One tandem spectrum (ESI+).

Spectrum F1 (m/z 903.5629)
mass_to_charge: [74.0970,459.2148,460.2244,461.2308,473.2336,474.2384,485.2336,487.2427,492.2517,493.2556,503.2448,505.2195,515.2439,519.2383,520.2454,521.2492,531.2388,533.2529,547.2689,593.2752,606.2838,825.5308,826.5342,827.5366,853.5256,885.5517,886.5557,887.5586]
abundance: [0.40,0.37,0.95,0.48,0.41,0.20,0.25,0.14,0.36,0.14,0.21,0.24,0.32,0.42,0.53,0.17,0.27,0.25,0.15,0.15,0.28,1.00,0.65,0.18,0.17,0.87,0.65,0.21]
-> [M+H]+ of C55H74N4O7; a weak lead is C=Cc1c(C)c2cc3nc(c4c5nc(cc6[nH]c(cc1[nH]2)c(C)c6CC)C(C)=C5C(=O)OC4(O)C(=O)OC)C(CCC(=O)OCC=C(C)CCCC(C)CCCC(C)CCCC(C)C)C3C or something close to it. This scan alone may not settle the call. It comes off at 12.0 min.
Peak formulas, by exact mass: m/z 885.5517 C55H73N4O6+ (loss of H2O); m/z 853.5256 C54H69N4O5+ (loss of CH6O2); m/z 606.2838 C36H38N4O5+•; m/z 520.2454 C29H34N3O6+; m/z 519.2383 C31H35O7+; m/z 487.2427 C38H31+; m/z 461.2308 C27H31N3O4+•; m/z 460.2244 C27H30N3O4+; m/z 459.2148 C24H31N2O7+; m/z 74.0970 C4H12N+
Structure candidates for C55H74N4O7 [M+H]+, most likely first: C=Cc1c(C)c2cc3nc(c4c5nc(cc6[nH]c(cc1[nH]2)c(C)c6CC)C(C)=C5C(=O)OC4(O)C(=O)OC)C(CCC(=O)OCC=C(C)CCCC(C)CCCC(C)CCCC(C)C)C3C: 0.54; not listed: 0.46

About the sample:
Source given for the study: environmental samples
Acquired on: Q Exactive HF
Preparation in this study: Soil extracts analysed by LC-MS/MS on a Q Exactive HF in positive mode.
Setting: forest
Material: forest soil
Method: positive mode LC-MS/MS, Q Exactive HF
Data set: Tuebingen Forest Soil Meta-Metabolome
Keywords: Soil, Meta-Metabolome
MassIVE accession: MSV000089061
